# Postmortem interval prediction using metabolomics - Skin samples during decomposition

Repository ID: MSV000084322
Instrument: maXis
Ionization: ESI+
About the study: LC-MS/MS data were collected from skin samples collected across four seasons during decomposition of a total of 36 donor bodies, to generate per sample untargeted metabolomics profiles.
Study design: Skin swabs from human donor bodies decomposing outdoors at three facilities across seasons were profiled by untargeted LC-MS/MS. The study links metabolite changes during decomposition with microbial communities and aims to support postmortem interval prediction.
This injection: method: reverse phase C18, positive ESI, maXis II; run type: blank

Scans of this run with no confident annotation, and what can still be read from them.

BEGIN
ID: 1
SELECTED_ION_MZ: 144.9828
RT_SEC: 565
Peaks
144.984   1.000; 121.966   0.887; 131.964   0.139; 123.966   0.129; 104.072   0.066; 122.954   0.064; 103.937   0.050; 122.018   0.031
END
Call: Ion formula C5H2N2NaS+; adduct and structure open. A better scan would help confirm this. Much of the strong signal is not assigned to this ion.

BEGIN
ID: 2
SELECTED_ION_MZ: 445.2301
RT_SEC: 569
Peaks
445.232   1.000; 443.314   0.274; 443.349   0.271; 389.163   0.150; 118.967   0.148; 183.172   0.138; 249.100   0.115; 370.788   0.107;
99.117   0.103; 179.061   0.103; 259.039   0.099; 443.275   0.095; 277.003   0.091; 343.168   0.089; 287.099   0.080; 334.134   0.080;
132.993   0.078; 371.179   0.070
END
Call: Best ion formula, uncertain: C20H39NaO7P+. Another ion of the same compound would help confirm this.

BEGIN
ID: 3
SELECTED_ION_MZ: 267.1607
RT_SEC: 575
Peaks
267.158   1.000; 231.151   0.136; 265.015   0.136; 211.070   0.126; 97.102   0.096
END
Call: Best ion formula, uncertain: C15H23O4+. A better scan would help confirm this.

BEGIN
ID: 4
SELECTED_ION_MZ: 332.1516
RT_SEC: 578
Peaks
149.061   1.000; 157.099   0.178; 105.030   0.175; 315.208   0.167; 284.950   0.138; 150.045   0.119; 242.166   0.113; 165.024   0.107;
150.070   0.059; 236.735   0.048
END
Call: Ion formula C18H22NO5+; adduct and structure open. A better scan would help confirm this.
Assigned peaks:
149.061 = C9H9O2+
Chance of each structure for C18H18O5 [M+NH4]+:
30% Diethylene glycol dibenzoate, O=C(OCCOCCOC(=O)c1ccccc1)c1ccccc1
70% something else

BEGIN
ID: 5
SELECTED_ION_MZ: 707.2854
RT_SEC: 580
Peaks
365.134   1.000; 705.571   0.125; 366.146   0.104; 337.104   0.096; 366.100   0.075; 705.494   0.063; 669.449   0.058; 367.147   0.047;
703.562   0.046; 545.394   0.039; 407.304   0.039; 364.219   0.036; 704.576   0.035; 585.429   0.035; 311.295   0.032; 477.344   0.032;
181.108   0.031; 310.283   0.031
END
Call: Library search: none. No confident formula.

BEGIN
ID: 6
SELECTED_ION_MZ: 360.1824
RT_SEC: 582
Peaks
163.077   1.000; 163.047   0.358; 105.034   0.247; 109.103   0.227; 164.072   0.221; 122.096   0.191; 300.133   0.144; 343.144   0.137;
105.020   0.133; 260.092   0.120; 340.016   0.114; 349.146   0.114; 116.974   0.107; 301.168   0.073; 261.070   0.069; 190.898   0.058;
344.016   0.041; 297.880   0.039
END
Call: Best ion formula, uncertain: C20H26NO5+. Class: Benzene and substituted derivatives. A better scan would help confirm this.
Assigned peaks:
260.092 = C14H14NO4+
164.072 = C9H10NO2+
163.077 = C10H11O2+
105.034 = C7H5O+
105.020 = C3H5O4+

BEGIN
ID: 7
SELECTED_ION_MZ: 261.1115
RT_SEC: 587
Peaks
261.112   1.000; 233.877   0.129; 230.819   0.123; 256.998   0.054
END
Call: Best ion formula, uncertain: C13H18NaO4+. Another ion of the same compound would help confirm this.

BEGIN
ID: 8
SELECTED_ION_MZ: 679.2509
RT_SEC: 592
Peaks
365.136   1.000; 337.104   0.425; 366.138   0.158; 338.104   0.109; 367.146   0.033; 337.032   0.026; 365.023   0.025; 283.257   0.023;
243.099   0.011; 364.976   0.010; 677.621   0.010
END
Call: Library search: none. Formula candidates: C33H44O13P+ (score 0.12, explains 97%).

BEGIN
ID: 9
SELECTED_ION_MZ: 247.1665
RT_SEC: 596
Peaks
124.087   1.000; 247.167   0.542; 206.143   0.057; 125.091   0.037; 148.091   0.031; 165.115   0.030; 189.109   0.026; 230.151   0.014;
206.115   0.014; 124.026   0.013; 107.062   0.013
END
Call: Ion formula C12H19N6+; adduct and structure open. A better scan would help confirm this.
Assigned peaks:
247.167 = C12H19N6+ precursor
124.087 = C6H10N3+

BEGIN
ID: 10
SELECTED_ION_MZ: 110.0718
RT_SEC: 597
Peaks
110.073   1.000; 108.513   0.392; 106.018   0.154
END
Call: Best ion formula, uncertain: C5H8N3+. A better scan would help confirm this.

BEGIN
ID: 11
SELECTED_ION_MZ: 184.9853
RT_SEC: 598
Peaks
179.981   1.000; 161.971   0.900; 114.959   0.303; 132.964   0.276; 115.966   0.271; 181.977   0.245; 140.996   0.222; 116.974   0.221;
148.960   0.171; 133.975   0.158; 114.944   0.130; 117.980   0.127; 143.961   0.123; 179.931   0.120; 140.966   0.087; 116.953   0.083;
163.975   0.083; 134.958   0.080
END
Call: Reads as inorganic or metal-containing ion.

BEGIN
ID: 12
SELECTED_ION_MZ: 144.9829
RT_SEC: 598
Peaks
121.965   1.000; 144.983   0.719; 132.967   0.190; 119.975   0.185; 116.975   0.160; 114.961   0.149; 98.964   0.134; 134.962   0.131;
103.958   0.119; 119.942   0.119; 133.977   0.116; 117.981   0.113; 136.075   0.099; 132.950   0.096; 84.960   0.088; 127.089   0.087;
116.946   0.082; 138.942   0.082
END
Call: Best ion formula, uncertain: C5H2N2NaS+. A better scan would help confirm this. Much of the strong signal is not assigned to this ion.

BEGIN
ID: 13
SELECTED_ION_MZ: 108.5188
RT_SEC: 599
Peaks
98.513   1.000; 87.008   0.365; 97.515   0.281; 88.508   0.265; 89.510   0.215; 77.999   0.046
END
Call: Reads as inorganic or metal-containing ion. A better scan would help confirm this.

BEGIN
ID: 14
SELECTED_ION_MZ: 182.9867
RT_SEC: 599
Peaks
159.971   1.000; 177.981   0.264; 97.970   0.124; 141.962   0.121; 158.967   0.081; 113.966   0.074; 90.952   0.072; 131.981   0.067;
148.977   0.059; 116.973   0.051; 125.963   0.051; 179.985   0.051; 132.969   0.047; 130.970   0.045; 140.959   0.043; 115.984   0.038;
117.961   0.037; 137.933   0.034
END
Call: Reads as inorganic or metal-containing ion. A better scan would help confirm this.

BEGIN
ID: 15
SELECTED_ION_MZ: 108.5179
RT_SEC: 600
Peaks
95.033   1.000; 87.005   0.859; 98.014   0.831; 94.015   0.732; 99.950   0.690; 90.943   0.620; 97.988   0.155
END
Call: Reads as inorganic or metal-containing ion. A better scan would help confirm this.

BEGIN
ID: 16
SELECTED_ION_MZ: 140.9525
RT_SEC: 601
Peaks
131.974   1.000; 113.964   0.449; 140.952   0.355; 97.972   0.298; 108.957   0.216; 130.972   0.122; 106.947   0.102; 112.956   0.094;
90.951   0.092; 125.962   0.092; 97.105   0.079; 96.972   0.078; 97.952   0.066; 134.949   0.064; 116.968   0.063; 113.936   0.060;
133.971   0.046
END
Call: Reads as inorganic or metal-containing ion.
